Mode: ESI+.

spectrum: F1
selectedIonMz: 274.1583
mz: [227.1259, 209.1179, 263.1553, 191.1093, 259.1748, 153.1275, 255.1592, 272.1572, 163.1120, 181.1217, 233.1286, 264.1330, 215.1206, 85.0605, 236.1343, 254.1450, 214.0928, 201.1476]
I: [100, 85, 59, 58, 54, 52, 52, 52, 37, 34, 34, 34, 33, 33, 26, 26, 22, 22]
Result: Low-mass fragments fit 153.1275 C10H17O+. Observed at 5.3 min.

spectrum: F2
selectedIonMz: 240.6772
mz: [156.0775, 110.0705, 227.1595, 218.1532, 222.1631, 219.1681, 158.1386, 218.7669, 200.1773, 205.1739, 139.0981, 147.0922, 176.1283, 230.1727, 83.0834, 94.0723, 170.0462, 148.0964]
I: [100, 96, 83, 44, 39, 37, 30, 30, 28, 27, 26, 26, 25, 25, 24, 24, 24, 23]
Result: Unassigned. Observed at 5.4 min.

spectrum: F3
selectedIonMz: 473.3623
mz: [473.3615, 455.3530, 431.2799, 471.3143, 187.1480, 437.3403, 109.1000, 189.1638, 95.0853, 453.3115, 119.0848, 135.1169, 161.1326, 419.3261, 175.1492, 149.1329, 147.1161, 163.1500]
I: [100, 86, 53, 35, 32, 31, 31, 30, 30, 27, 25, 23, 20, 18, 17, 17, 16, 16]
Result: Best ion formula, uncertain: C30H49O4+. Observed at 5.4 min.

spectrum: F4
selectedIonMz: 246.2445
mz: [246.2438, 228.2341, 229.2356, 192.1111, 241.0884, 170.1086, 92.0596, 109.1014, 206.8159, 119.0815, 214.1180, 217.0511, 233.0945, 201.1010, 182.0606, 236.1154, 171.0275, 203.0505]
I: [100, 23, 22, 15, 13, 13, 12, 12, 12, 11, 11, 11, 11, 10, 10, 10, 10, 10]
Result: No annotation. Observed at 5.5 min.

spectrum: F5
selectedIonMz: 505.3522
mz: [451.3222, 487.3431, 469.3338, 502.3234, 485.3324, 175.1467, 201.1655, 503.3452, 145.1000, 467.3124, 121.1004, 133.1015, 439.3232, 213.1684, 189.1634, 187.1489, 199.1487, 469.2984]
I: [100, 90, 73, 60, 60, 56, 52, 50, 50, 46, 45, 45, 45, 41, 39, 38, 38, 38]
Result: The ion is C30H49O6+. This scan alone may not settle the call. Observed at 5.5 min.

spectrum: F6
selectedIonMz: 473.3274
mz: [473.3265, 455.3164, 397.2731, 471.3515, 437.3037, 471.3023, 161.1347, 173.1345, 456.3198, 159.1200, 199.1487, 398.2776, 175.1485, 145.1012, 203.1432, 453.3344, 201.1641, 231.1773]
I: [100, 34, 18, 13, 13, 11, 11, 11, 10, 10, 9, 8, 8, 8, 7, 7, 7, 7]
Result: Mass differences fit 2 H2O to 437.3037. Low-mass fragments fit 145.1012 C11H13+. Observed at 5.5 min.

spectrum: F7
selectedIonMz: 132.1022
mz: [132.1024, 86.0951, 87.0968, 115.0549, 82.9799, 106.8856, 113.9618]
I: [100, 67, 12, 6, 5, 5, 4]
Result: The ion is C6H14NO2+. This scan alone may not settle the call. Observed at 5.5 min.

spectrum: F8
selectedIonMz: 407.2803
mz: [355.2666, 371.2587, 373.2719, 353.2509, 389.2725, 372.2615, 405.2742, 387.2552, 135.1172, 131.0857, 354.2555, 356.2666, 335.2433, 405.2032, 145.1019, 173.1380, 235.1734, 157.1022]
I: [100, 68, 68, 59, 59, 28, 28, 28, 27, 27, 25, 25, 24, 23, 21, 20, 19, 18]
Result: Likely formula C24H38O5 ([M+H]+, ion C24H39O5+). Observed at 5.5 min.

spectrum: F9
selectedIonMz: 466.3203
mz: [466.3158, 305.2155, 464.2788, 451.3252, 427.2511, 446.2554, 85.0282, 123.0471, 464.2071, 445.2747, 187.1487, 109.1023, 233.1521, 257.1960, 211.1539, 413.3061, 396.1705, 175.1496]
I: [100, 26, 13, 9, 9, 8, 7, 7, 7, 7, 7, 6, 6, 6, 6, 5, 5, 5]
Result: Best ion formula, uncertain: C26H44NO6+. This scan alone may not settle the call. Observed at 5.5 min.

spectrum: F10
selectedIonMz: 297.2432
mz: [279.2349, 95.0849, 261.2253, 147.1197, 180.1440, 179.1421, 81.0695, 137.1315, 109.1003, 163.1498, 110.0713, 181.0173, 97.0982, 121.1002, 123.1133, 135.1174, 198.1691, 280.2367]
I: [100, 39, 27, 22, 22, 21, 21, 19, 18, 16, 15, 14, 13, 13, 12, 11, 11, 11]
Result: The ion is C18H33O3+. Observed at 5.5 min.

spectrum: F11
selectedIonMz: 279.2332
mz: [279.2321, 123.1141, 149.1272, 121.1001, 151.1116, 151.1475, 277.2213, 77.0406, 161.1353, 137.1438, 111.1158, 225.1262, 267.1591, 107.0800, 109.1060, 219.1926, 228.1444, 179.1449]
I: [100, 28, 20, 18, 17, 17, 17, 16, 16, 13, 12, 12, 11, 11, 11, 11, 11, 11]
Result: Best ion formula, uncertain: C18H31O2+. Observed at 5.5 min.

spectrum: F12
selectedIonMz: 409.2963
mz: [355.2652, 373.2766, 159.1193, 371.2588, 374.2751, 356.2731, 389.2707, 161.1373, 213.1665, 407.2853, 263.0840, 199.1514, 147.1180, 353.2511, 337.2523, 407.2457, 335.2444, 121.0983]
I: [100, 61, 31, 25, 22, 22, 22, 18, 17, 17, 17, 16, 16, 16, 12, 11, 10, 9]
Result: The ion is C24H41O5+. This scan alone may not settle the call. Observed at 5.6 min.

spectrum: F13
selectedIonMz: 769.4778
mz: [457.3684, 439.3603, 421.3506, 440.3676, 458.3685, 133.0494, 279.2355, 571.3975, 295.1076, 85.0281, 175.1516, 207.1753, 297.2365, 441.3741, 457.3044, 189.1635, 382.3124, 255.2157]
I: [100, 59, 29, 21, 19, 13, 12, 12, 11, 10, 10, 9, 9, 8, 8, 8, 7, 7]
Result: Best ion formula, uncertain: C41H69O13+. This scan alone may not settle the call. Confidence 0.71. Observed at 5.6 min.
Peaks:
  m/z 85.0281 C4H5O2+
  m/z 133.0494 C5H9O4+
  m/z 189.1635 C14H21+
  m/z 421.3506 C23H49O6+
  m/z 457.3684 C30H49O3+
  m/z 571.3975 C35H55O6+

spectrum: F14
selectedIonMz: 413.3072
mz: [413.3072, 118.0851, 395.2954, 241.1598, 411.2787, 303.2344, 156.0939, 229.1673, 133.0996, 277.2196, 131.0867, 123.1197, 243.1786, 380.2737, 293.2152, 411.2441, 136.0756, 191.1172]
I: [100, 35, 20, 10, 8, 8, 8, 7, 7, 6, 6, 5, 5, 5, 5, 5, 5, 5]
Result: Mass differences fit H2O to 395.2954. Low-mass fragments fit 136.0756 C8H10NO+. Observed at 5.6 min.

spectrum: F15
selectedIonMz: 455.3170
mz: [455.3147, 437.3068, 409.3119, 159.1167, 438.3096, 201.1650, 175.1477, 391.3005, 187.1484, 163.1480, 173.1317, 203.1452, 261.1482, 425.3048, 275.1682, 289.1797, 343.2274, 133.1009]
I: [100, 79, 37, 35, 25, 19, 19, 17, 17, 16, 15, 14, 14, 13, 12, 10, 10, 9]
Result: The ion is C29H43O4+. Observed at 5.6 min.

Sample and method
Organism or sample type: Mus musculus
Acquired on: maXis
Study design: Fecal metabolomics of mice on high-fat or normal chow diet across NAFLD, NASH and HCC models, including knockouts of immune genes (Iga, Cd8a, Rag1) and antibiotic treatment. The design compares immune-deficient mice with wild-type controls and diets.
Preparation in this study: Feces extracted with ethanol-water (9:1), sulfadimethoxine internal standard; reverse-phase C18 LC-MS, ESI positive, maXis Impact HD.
Run details: antibiotics: none; time: 6 months; material: feces; health: no IgA; strain: C57Bl/6; genotype: Iga knockout; treatment: normal chow diet; extract: ethanol-water (9:1); method: reverse phase C18, ESI positive, maXis Impact HD
Title: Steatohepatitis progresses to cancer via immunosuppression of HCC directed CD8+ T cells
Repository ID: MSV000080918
